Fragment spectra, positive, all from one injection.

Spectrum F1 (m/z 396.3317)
57.0705   290 <C4H9+> | 59.0496   64 <C3H7O+> | 69.0704   20 | 71.0860   301 <C5H11+> | 73.0656   42 <C4H9O+> | 83.0859   45 <C6H11+> | 85.1015   270 <C6H13+> | 87.0447   24 | 89.0607   999 <C4H9O2+> | 90.0632   40 | 103.0754   42 <C5H11O2+> | 119.0860   51 <C9H11+> | 133.0858   324 <C6H13O3+> | 177.1129   38 | 195.1234   24 | 239.1521   27
Interpretation: [M+NH4]+ of C20H42O6; a weak lead is 2-[2-[2-[2-(2-decoxyethoxy)ethoxy]ethoxy]ethoxy]ethanol, CCCCCCCCCCOCCOCCOCCOCCOCCO or something close to it. Class: Organooxygen compounds. (p = 0.52).
Possible structures for C20H42O6 [M+NH4]+ (probability): 2-[2-[2-[2-(2-decoxyethoxy)ethoxy]ethoxy]ethoxy]ethanol, CCCCCCCCCCOCCOCCOCCOCCOCCO: 34% | other: 66%

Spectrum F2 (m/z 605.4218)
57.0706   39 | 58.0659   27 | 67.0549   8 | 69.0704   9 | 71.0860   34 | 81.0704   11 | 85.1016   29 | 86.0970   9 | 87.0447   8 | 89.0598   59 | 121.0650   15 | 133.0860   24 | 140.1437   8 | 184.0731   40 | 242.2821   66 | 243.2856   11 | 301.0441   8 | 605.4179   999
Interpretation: Fragments with one fitting formula: 140.1437 C9H18N+, 133.0860 C6H13O3+, 121.0650 C8H9O+, 89.0598 C4H9O2+, 87.0447 C4H7O2+, 86.0970 C5H12N+, 85.1016 C6H13+, 81.0704 C6H9+, 71.0860 C5H11+, 69.0704 C5H9+, 67.0549 C5H7+, 58.0659 C3H8N+, 57.0706 C4H9+.

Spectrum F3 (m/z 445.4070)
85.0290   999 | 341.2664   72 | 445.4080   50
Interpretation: Fragments with one fitting formula: 85.0290 C4H5O2+. Candidate ion formulas, none certain: C27H57O2S+ 0.15.

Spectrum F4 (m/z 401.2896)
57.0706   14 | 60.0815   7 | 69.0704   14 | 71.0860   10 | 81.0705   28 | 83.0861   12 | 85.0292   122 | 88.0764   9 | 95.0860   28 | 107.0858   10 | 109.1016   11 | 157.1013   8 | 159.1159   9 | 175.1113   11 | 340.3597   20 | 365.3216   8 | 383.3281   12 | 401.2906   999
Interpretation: Candidate ion formulas, none certain: C22H41O6+ 0.69. If right, neutral C22H40O6, [M+H]+. Under C22H41O6+: peaks explained: 157.1013 C12H13+, 109.1016 C8H13+, 107.0858 C8H11+, 95.0860 C7H11+, 85.0292 C4H5O2+, 83.0861 C6H11+, 81.0705 C6H9+, 71.0860 C5H11+, 69.0704 C5H9+, 57.0706 C4H9+.

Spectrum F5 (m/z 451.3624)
55.0549   32 | 57.0705   617 <C4H9+> | 59.0496   180 <C3H7O+> | 69.0704   41 <C5H9+> | 71.0860   592 <C5H11+> | 73.0655   65 <C4H9O+> | 83.0858   32 | 85.1015   206 <C6H13+> | 87.0447   37 | 89.0598   999 | 97.1019   29 | 117.0912   39 | 133.0858   220 | 177.1131   29 | 280.3000   36
Interpretation: [M+H]+ of C24H50O7; a weak lead is Hexaethylene glycol monododecyl ether, CCCCCCCCCCCCOCCOCCOCCOCCOCCOCCO or something close to it. Class: Organooxygen compounds. (p = 0.55).
Possible structures for C24H50O7 [M+H]+ (probability): Hexaethylene glycol monododecyl ether, CCCCCCCCCCCCOCCOCCOCCOCCOCCOCCO: 55% | other: 45%

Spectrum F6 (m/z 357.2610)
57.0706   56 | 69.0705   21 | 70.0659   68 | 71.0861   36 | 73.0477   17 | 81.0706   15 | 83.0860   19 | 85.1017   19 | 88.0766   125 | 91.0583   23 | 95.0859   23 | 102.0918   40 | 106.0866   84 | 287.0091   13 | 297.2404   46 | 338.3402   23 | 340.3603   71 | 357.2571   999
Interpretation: Precursor loses C2H4O2 to 297.2404. Fragments with one fitting formula: 106.0866 C4H12NO2+, 102.0918 C5H12NO+, 95.0859 C7H11+, 88.0766 C4H10NO+, 85.1017 C6H13+, 83.0860 C6H11+, 81.0706 C6H9+, 71.0861 C5H11+, 70.0659 C4H8N+, 69.0705 C5H9+, 57.0706 C4H9+.

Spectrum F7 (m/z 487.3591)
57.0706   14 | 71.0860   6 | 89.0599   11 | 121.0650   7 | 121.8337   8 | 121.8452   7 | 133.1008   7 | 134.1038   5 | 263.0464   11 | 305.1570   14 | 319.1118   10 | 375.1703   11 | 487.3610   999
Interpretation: Tentative composition C25H52NaO7+. Another ion of the same compound would help confirm this.

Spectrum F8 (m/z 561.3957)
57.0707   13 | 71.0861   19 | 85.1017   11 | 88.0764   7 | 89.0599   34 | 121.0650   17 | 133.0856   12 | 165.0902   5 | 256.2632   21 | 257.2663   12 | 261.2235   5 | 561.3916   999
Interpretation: Fragments with one fitting formula: 121.0650 C8H9O+, 89.0599 C4H9O2+, 88.0764 C4H10NO+, 85.1017 C6H13+, 71.0861 C5H11+, 57.0707 C4H9+.

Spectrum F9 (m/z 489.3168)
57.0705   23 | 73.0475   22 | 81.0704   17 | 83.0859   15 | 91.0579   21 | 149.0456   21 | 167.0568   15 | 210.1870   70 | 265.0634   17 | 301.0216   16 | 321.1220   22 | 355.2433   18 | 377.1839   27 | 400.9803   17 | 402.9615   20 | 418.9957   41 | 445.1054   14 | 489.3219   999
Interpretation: Tentative composition C24H50KO7+. Another ion of the same compound would help confirm this.

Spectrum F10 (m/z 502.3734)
57.0705   240 <C4H9+> | 71.0860   422 <C5H11+> | 85.1015   246 <C6H13+> | 87.0447   136 <C4H7O2+> | 89.0597   999 | 91.0548   186 <C7H7+> | 93.0700   111 <C7H9+> | 105.0697   62 <C8H9+> | 121.0649   861 <C8H9O+> | 133.0860   411 | 133.1008   582 <C10H13+> | 135.0809   219 <C9H11O+> | 147.0803   139 <C10H11O+> | 149.0962   233 <C10H13O+> | 163.1106   73 | 165.0900   337 | 209.1178   80 <C12H17O3+> | 291.2302   83
Interpretation: [M+NH4]+ of C27H48O7; a weak lead is CCCCCCCCCc1ccc(OCCOCCOCCOCCOCCOCCO)cc1 or something close to it. Class: Phenol ethers. (p = 0.52).
Possible structures for C27H48O7 [M+NH4]+ (probability): CCCCCCCCCc1ccc(OCCOCCOCCOCCOCCOCCO)cc1: 41% | CCCCCCC(C)(C)c1ccc(OCCOCCOCCOCCOCCOCCO)cc1: 15% | CCCCCCCCCc1ccccc1OCCOCCOCCOCCOCCOCCO: 5% | other: 39%

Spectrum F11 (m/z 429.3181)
60.0817   6 | 85.0292   62 <C4H5O2+> | 429.3180   999 <C22H46NaO6+ precursor>
Interpretation: Likely Laureth-5, CCCCCCCCCCCCOCCOCCOCCOCCOCCO or a close isomer (C22H46O6, [M+Na]+). Another ion of the same compound would help confirm this. (p = 0.83).

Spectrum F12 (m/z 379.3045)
57.0704   398 <C4H9+> | 59.0495   28 | 69.0703   31 | 71.0859   364 <C5H11+> | 73.0655   57 <C4H9O+> | 83.0858   34 | 85.1014   247 <C6H13+> | 87.0447   21 | 89.0597   999 <C4H9O2+> | 97.1020   25 | 107.0703   36 | 117.0914   32 | 130.0866   29 | 133.0858   286 <C6H13O3+> | 151.0958   33 | 177.1129   35 | 195.1230   87 <C8H19O5+>
Interpretation: [M+H]+ of C20H42O6; a weak lead is 2-[2-[2-[2-(2-decoxyethoxy)ethoxy]ethoxy]ethoxy]ethanol, CCCCCCCCCCOCCOCCOCCOCCOCCO or something close to it. Class: Organooxygen compounds. (p = 0.63).
Possible structures for C20H42O6 [M+H]+ (probability): 2-[2-[2-[2-(2-decoxyethoxy)ethoxy]ethoxy]ethoxy]ethanol, CCCCCCCCCCOCCOCCOCCOCCOCCO: 63% | CCCCCCC(C)CCOCCOCCOCCOCCOCCO: 3% | other: 34%

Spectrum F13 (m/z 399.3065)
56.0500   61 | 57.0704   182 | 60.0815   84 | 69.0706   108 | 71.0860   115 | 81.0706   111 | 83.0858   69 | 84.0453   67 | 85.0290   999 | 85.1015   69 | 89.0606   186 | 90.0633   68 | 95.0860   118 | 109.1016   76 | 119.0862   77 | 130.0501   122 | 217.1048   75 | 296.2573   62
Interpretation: Fragments with one fitting formula: 130.0501 C5H8NO3+, 119.0862 C9H11+, 109.1016 C8H13+, 95.0860 C7H11+, 89.0606 C4H9O2+, 85.1015 C6H13+, 85.0290 C4H5O2+, 84.0453 C4H6NO+, 83.0858 C6H11+, 81.0706 C6H9+, 71.0860 C5H11+, 69.0706 C5H9+, 60.0815 C3H10N+, 57.0704 C4H9+, 56.0500 C3H6N+.

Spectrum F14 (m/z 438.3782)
57.0704   75 <C4H9+> | 71.0859   71 <C5H11+> | 85.1016   34 | 87.0447   127 <C4H7O2+> | 89.0598   999 | 133.0861   513 | 151.0957   37 | 177.1134   59 | 195.1237   40 <C8H19O5+> | 239.1475   147 | 266.2817   80 | 284.2943   27
Interpretation: C23H52NO6+; most likely C23H48O6 as [M+NH4]+. No structure assigned. Class: Organooxygen compounds. (p = 0.88).
Possible structures for C23H48O6 [M+NH4]+ (probability): 2-[2-[2-[2-(2-tridecoxyethoxy)ethoxy]ethoxy]ethoxy]ethanol, CCCCCCCCCCCCCOCCOCCOCCOCCOCCO: 13% | CCCCCCCCCCCC(C)OCCOCCOCCOCCOCCO (in silico): 8% | CCCCCCCC(CCCCC)OCCOCCOCCOCCOCCO: 3% | other: 76%

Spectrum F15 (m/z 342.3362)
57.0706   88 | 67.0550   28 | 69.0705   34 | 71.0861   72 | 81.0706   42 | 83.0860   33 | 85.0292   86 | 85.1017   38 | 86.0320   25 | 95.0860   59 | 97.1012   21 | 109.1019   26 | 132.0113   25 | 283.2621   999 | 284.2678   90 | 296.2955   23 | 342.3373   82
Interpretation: Composition C21H44NO2+; not identified further.

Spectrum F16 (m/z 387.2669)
55.0549   211 <C4H7+> | 57.0706   304 <C4H9+> | 67.0551   204 <C5H7+> | 69.0705   434 <C5H9+> | 81.0705   374 <C6H9+> | 83.0860   431 <C6H11+> | 84.0447   232 <C4H6NO+> | 87.0265   364 <C4H7S+> | 95.0860   316 <C7H11+> | 97.1012   225 <C7H13+> | 112.0398   260 <C5H6NO2+> | 116.0165   496 <C4H6NOS+> | 116.0528   423 <C5H10NS+> | 130.0504   368 <C5H8NO3+> | 226.2545   667 <C15H32N+> | 238.2528   252 | 284.2422   999 <C17H34NS+> | 284.2577   700
Interpretation: Tentative composition C20H39N2O3S+. (p = 0.65).

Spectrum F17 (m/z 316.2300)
55.0549   315 <C4H7+> | 57.0706   200 <C4H9+> | 58.9957   283 <C2H3S+> | 67.0550   295 <C5H7+> | 69.0705   563 <C5H9+> | 76.0222   330 <C2H6NS+> | 81.0706   498 <C6H9+> | 83.0860   420 <C6H11+> | 86.9900   199 <C3H3OS+> | 87.0266   525 <C4H7S+> | 95.0860   518 <C7H11+> | 97.1012   242 <C7H13+> | 101.0425   237 <C5H9S+> | 109.1018   273 <C8H13+> | 212.2362   999 | 270.2240   519 | 299.2021   241 | 316.2305   631 <C17H34NO2S+ precursor>
Interpretation: C17H34NO2S+; most likely C17H33NO2S as [M+H]+. No structure assigned. Class: Carboxylic acids and derivatives. (p = 0.97).
Possible structures for C17H33NO2S [M+H]+ (probability): 2-tridecyl-1,3-thiazolidine-4-carboxylic acid, CCCCCCCCCCCCCC1NC(C(=O)O)CS1: 42% | other: 58%

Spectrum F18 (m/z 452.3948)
57.0705   672 <C4H9+> | 58.0740   78 | 59.0496   196 <C3H7O+> | 69.0704   50 <C5H9+> | 71.0860   636 <C5H11+> | 72.0893   87 | 73.0657   69 <C4H9O+> | 83.0857   36 | 85.1015   197 <C6H13+> | 87.0446   49 <C4H7O2+> | 89.0598   999 | 90.0634   124 | 97.1019   37 | 117.0915   38 | 133.0858   239 | 134.0885   37 | 280.3007   141 | 298.3083   42
Interpretation: C24H54NO6+; most likely C24H50O6 as [M+NH4]+. No structure assigned. Class: Organooxygen compounds. This scan alone may not settle the call. (p = 0.92).
Possible structures for C24H50O6 [M+NH4]+ (probability): CCCCCCCCCCCCCCOCCOCCOCCOCCOCCO: 49% | other: 51%

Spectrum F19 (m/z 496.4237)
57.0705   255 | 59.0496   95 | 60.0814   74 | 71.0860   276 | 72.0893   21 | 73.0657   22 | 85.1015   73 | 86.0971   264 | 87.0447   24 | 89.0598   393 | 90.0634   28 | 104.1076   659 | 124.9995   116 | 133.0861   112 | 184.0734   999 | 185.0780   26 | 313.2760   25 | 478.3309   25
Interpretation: Fragments with one fitting formula: 133.0861 C6H13O3+, 104.1076 C5H14NO+, 89.0598 C4H9O2+, 86.0971 C5H12N+, 85.1015 C6H13+, 71.0860 C5H11+, 60.0814 C3H10N+, 59.0496 C3H7O+, 57.0705 C4H9+.

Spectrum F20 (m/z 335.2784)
57.0705   399 <C4H9+> | 67.0548   35 | 69.0703   30 | 71.0860   350 <C5H11+> | 73.0656   50 <C4H9O+> | 81.0704   57 <C6H9+> | 83.0859   54 <C6H11+> | 85.1015   325 <C6H13+> | 89.0597   999 | 95.0857   51 <C7H11+> | 107.0704   36 | 109.1015   34 | 130.0864   27 | 133.0858   212 | 151.0958   69 | 195.1225   33 | 224.1852   35 | 280.2502   84
Interpretation: [M+H]+ of C18H38O5; a weak lead is 2-[2-[2-(2-decoxyethoxy)ethoxy]ethoxy]ethanol, CCCCCCCCCCOCCOCCOCCOCCO or something close to it. Class: Organooxygen compounds. (p = 0.68).
Possible structures for C18H38O5 [M+H]+ (probability): 2-[2-[2-(2-decoxyethoxy)ethoxy]ethoxy]ethanol, CCCCCCCCCCOCCOCCOCCOCCO: 68% | other: 32%

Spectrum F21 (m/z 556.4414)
55.0548   28 | 57.0339   34 | 57.0704   791 <C4H9+> | 59.0495   475 <C3H7O+> | 69.0704   42 <C5H9+> | 71.0859   999 <C5H11+> | 73.0656   56 <C4H9O+> | 83.0858   34 | 85.1015   120 <C6H13+> | 87.0445   46 <C4H7O2+> | 89.0606   793 <C4H9O2+> | 97.1020   60 <C7H13+> | 111.1171   23 | 113.1322   48 <C8H17+> | 117.0913   123 <C6H13O2+> | 133.0859   264 <C6H13O3+> | 177.1119   42 <C8H17O4+> | 195.1235   35
Interpretation: Likely Octaethylene glycol monododecyl ether, CCCCCCCCCCCCOCCOCCOCCOCCOCCOCCOCCOCCO or a close isomer (C28H58O9, [M+NH4]+). Class: Organooxygen compounds. (p = 0.72).
Possible structures for C28H58O9 [M+NH4]+ (probability): Octaethylene glycol monododecyl ether, CCCCCCCCCCCCOCCOCCOCCOCCOCCOCCOCCOCCO: 72% | other: 28%

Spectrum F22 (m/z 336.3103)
55.0547   52 <C4H7+> | 57.0705   467 <C4H9+> | 67.0549   69 <C5H7+> | 69.0703   95 <C5H9+> | 71.0860   373 <C5H11+> | 81.0704   130 <C6H9+> | 83.0858   89 <C6H11+> | 85.1014   282 <C6H13+> | 89.0597   999 | 90.0631   61 | 95.0857   112 <C7H11+> | 97.1019   62 <C7H13+> | 109.1015   57 <C8H13+> | 133.0858   180 | 151.0959   172 | 224.1859   85 | 280.2512   245 | 336.3116   883 <C18H42NO4+ precursor>
Interpretation: Likely Triethylene Glycol Monododecyl Ether, CCCCCCCCCCCCOCCOCCOCCO or a close isomer (C18H38O4, [M+NH4]+). Class: Organooxygen compounds. (p = 0.73).
Possible structures for C18H38O4 [M+NH4]+ (probability): Triethylene Glycol Monododecyl Ether, CCCCCCCCCCCCOCCOCCOCCO: 73% | other: 27%

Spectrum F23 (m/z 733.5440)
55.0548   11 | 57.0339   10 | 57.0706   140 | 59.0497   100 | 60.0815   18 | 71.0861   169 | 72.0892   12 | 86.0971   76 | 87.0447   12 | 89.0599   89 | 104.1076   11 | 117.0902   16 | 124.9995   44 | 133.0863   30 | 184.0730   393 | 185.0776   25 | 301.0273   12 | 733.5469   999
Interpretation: Fragments with one fitting formula: 133.0863 C6H13O3+, 89.0599 C4H9O2+, 86.0971 C5H12N+, 71.0861 C5H11+, 59.0497 C3H7O+, 57.0706 C4H9+.

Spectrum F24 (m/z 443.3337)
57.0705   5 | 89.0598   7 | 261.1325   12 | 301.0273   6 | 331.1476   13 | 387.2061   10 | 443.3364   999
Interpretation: Composition C23H48NaO6+; not identified further. Another ion of the same compound would help confirm this.

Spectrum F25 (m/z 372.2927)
55.0548   352 <C4H7+> | 57.0705   316 <C4H9+> | 58.9956   249 <C2H3S+> | 67.0549   305 <C5H7+> | 69.0704   530 <C5H9+> | 71.0860   159 <C5H11+> | 76.0220   354 <C2H6NS+> | 81.0705   470 <C6H9+> | 83.0859   501 <C6H11+> | 87.0265   515 <C4H7S+> | 95.0858   523 <C7H11+> | 97.1011   351 <C7H13+> | 101.0423   244 <C5H9S+> | 109.1016   249 <C8H13+> | 116.0527   160 <C5H10NS+> | 268.2985   999 | 326.2859   512 | 372.2934   760 <C21H42NO2S+ precursor>
Interpretation: C21H42NO2S+; most likely C21H41NO2S as [M+H]+. No structure assigned. Class: Carboxylic acids and derivatives. (p = 0.92).
Possible structures for C21H41NO2S [M+H]+ (probability): CCCCCCCCCCCCCCCCCC1NC(C(=O)O)CS1 (in silico): 20% | other: 80%

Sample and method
Study organism: Rattus norvegicus
Mass spectrometer: Thermo Q Exactive HF-X Orbitrap
Sample metadata: method: positive ion mode, reversed phase HSS T3; chromatography: Reversed phase; ACQUITY UPLC HSS T3 (100 x 2.1mm,1.8um); material: Rat H9C2 cell line
Dataset: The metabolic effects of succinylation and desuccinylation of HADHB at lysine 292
